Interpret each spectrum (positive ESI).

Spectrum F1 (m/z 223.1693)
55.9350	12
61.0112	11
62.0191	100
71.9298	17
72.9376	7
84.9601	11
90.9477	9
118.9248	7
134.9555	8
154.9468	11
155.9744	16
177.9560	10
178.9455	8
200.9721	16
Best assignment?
Best ion formula, uncertain: C14H23O2+. The call may need more than this one scan. Much of the strong signal is not assigned to this ion. Retention 174 s.

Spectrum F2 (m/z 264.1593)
62.0190	11
101.0035	10
133.1016	5	C10H13+ loss of C5H9NO3
166.0865	13	C9H12NO2+ loss of C6H10O
178.0857	20	C10H12NO2+ loss of C5H10O
264.1593	100	precursor
Which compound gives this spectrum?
Ion C15H22NO3+, likely [M+H]+ of C15H21NO3; structure open. Retention 181 s.

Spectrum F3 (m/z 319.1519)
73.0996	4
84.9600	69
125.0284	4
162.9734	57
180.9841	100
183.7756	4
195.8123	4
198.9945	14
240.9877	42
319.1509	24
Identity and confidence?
The ion is C16H24NaO5+. This ion alone may not settle the call. Much of the strong signal is not assigned to this ion. Retention 188 s.

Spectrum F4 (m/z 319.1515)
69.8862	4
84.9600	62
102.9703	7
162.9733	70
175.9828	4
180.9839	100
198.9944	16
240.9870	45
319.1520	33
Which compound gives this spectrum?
The ion is C16H24NaO5+. This ion alone may not settle the call. Much of the strong signal is not assigned to this ion. Retention 191 s.

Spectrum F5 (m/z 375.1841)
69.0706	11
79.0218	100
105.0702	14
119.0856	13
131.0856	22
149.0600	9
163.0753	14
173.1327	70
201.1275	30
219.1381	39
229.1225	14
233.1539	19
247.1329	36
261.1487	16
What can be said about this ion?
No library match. Formula candidates: C18H31O6S+ (score 0.20, explains 100%). Small ions: 173.1327 C13H17+, 131.0856 C10H11+, 119.0856 C9H11+, 105.0702 C8H9+, 69.0706 C5H9+. Retention 199 s.

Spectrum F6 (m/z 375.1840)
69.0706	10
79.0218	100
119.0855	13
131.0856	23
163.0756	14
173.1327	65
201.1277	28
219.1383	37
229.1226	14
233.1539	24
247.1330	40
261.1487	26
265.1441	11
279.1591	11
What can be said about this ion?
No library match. Formula candidates: C18H31O6S+ (score 0.19, explains 100%). Small ions: 173.1327 C13H17+, 131.0856 C10H11+, 119.0855 C9H11+, 69.0706 C5H9+. Retention 204 s.

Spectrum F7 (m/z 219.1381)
61.0114	16
95.0859	15	C7H11+ loss of C7H8O2
105.0701	21	C8H9+ loss of C6H10O2
119.0858	25	C9H11+ loss of C5H8O2
131.0854	32	C10H11+ loss of C4H8O2
134.9562	32
145.1013	28	C11H13+ loss of C3H6O2
150.9510	31
152.9660	15
159.0067	100
173.1327	63	C13H17+ loss of CH2O2
178.9461	16
196.9569	21
219.1384	26	precursor
Annotation?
The ion is C14H19O2+. This scan alone may not settle the call. Retention 209 s.
Structure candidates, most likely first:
  C=C1CCCC2CC3OC(=O)C(=C)C3CC12 as [M+H]+: 7%
  11beta,13-dihydrocostunolide, CC1=C2C(=CCC1)CCC1C(C)C(=O)OC21 as [M+H]+: 3%
  Phomanolide, C=C1CCCC2(C)C3COC(=O)C3CCC12O as [M+H-H2O]+: 3%
  none of these: 87%

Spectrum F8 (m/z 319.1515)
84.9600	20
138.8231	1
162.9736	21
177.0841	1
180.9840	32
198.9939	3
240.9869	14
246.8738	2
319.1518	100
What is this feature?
The ion is C16H24NaO5+. This ion alone may not settle the call. Retention 210 s.

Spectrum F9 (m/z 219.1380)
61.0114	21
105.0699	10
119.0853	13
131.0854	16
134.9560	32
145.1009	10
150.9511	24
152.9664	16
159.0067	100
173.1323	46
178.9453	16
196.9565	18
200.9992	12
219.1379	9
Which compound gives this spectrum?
The ion is C14H19O2+. This scan alone may not settle the call. Much of the strong signal is not assigned to this ion. Retention 211 s.

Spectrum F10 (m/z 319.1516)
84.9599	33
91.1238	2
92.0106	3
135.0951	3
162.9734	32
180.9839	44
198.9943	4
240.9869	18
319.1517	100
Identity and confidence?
The ion is C16H24NaO5+. This ion alone may not settle the call. Much of the strong signal is not assigned to this ion. Retention 213 s.

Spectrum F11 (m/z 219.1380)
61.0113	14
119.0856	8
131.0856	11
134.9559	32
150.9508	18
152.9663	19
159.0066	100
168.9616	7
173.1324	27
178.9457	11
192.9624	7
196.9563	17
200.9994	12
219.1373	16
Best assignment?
The ion is C14H19O2+. This scan alone may not settle the call. Much of the strong signal is not assigned to this ion. Retention 214 s.

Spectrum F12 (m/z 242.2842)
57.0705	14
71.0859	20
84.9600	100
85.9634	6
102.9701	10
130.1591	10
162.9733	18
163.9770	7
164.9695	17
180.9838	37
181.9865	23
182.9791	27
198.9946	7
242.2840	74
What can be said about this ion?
The ion is C16H36N+. Much of the strong signal is not assigned to this ion. Retention 214 s.

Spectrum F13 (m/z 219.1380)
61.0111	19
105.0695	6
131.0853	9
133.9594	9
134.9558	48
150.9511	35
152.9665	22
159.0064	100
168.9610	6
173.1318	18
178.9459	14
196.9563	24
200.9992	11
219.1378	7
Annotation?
The ion is C14H19O2+. This scan alone may not settle the call. Much of the strong signal is not assigned to this ion. Retention 216 s.

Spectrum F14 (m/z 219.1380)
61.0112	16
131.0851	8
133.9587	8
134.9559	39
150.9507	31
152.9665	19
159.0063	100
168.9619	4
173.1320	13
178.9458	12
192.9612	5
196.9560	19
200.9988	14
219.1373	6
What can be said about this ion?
Best ion formula, uncertain: C14H19O2+. The call may need more than this one scan. Much of the strong signal is not assigned to this ion. Retention 219 s.

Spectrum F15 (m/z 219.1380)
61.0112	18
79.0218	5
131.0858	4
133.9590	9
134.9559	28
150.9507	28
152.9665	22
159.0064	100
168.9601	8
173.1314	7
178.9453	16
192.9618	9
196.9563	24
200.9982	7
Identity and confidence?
Best ion formula, uncertain: C14H19O2+. The call may need more than this one scan. Much of the strong signal is not assigned to this ion. Retention 222 s.

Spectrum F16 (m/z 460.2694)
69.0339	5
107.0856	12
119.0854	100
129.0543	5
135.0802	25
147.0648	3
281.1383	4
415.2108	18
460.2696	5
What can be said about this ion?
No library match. Formula candidates: C26H38NO6+ (score 0.83, explains 86%). Under C26H38NO6+: main product ions: 415.2108 C24H31O6+, 281.1383 C15H21O5+, 135.0802 C9H11O+, 129.0543 C6H9O3+, 119.0854 C9H11+, 107.0856 C8H11+, 69.0339 C4H5O+. Losses from the precursor: C2H7N to 415.2108. Retention 228 s.

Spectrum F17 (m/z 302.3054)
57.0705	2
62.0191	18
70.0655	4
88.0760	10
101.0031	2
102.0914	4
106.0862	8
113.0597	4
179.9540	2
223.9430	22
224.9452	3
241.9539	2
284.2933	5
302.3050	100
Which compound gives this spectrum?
The ion is C18H40NO2+. Retention 237 s.

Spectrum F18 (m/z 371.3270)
84.9597	6
158.9278	5
207.9201	5
214.9173	10
232.9273	35
250.9381	24
268.2631	100	C17H34NO+ loss of C4H9NO2
277.9451	5
277.9773	6
292.9325	7
310.9407	6
371.3253	6	precursor
Which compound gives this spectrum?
Best ion formula, uncertain: C21H43N2O3+. Retention 242 s.

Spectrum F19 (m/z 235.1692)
57.0704	20	C4H9+ loss of C11H14O2
60.0239	5
104.1350	6
149.0228	9
179.1061	20	C11H15O2+ loss of C4H8
235.1688	100	precursor
Which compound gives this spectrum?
Tentatively 3,5-Ditert-butyl-4-hydroxybenzaldehyde, CC(C)(C)c1cc(C=O)cc(C(C)(C)C)c1O or a related isomer (C15H22O2, [M+H]+). Retention 267 s.
Structure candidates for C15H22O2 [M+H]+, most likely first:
  3,5-Ditert-butyl-4-hydroxybenzaldehyde, CC(C)(C)c1cc(C=O)cc(C(C)(C)C)c1O: 47%
  3,5-Di-tert-butylsalicylaldehyde, CC(C)(C)c1cc(C=O)c(O)c(C(C)(C)C)c1: 13%
  none of these: 40%

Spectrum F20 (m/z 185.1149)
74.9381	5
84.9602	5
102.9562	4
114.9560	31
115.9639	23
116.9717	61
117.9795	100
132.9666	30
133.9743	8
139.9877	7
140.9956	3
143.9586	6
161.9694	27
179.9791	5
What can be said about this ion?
Reads as inorganic or metal-containing ion. Retention 354 s.

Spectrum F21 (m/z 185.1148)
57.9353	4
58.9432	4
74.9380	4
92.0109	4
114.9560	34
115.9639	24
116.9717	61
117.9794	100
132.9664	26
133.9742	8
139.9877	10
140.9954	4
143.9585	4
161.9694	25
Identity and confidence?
Reads as inorganic or metal-containing ion. Retention 364 s.

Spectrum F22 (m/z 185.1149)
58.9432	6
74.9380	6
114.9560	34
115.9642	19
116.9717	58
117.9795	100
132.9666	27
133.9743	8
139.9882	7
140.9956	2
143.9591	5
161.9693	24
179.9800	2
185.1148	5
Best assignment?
Reads as inorganic or metal-containing ion. Retention 370 s.

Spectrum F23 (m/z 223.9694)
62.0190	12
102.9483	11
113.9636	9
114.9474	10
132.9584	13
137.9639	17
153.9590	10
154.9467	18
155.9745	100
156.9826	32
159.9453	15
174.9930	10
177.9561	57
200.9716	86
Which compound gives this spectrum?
Reads as inorganic or metal-containing ion. Retention 371 s.

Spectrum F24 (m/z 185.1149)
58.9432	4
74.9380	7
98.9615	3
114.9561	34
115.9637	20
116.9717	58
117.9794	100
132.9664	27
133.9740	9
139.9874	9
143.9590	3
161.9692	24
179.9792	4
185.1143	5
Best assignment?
Reads as inorganic or metal-containing ion. Retention 373 s.

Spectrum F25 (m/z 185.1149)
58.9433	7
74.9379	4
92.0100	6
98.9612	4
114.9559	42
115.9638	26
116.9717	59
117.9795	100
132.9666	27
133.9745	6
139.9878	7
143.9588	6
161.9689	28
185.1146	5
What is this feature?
Reads as inorganic or metal-containing ion. Retention 375 s.

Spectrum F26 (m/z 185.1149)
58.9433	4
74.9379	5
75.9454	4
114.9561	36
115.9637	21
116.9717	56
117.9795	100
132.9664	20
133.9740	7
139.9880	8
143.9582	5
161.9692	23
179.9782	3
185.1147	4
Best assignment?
Reads as inorganic or metal-containing ion. Retention 378 s.

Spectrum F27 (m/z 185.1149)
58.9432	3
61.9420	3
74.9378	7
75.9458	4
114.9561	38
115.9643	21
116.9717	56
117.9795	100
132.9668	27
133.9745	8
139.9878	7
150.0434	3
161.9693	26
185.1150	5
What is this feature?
Reads as inorganic or metal-containing ion. Retention 380 s.

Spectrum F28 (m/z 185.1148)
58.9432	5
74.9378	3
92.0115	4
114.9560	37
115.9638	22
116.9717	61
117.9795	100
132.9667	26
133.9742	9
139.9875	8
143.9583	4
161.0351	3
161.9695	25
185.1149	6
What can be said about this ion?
Reads as inorganic or metal-containing ion. Retention 383 s.

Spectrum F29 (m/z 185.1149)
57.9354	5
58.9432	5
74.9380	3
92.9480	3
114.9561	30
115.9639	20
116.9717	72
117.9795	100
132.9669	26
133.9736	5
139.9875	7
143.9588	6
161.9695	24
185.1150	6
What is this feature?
Reads as inorganic or metal-containing ion. Retention 386 s.

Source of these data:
Mass spectrometer: LTQ Orbitrap
Study design: A collection of pure natural compounds isolated from plants by a company, analysed by MS/MS for a spectral library. There is no experimental comparison between groups.
Method: positive mode, LTQ Orbitrap
Material: pure plant-isolated natural compound
Run type: standard
Title: MSMS-Chooser-[PF017811-01]
